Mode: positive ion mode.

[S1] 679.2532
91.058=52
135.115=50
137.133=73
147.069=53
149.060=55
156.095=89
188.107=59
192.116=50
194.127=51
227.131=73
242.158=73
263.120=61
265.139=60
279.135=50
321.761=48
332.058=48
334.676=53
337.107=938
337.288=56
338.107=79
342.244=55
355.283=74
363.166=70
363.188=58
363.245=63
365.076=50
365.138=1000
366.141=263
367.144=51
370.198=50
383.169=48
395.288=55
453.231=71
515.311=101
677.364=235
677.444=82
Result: Tentative composition C36H35N6O8+. (p = 0.60). RT = 4.9 min.
Assigned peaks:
  137.133 C10H17+
  149.060 C9H9O2+
  188.107 C12H14NO+
  263.120 C17H15N2O+
  383.169 C15H23N6O6+

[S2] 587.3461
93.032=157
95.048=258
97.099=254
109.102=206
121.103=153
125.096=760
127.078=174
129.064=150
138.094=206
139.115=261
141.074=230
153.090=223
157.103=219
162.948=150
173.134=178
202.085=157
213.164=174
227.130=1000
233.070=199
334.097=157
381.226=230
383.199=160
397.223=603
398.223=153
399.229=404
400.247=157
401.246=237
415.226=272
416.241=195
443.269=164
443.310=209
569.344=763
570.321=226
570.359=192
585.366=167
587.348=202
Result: Tentative composition C30H51O11+. This scan alone may not settle the call. Some main peaks are unassigned, so the spectrum may be mixed. RT = 4.9 min

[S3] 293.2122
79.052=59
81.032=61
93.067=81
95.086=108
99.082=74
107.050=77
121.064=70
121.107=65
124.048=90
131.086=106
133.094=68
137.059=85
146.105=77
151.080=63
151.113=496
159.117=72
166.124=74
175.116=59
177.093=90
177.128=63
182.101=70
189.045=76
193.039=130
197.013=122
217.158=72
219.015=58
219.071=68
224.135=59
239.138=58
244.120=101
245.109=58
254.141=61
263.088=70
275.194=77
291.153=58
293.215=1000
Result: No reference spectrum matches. No confident formula. Low-mass fragments fit 159.117 C12H15+, 131.086 C10H11+, 107.050 C7H7O+, 95.086 C7H11+. RT = 4.9 min

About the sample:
Source: Homo sapiens
Acquired on: maXis
Cesarean delivery: No
Material: stool
Clinical group: rotavirus vaccine non-responder
Extract: 90% ethanol
Treatment: antibiotic use: <6 months
Title: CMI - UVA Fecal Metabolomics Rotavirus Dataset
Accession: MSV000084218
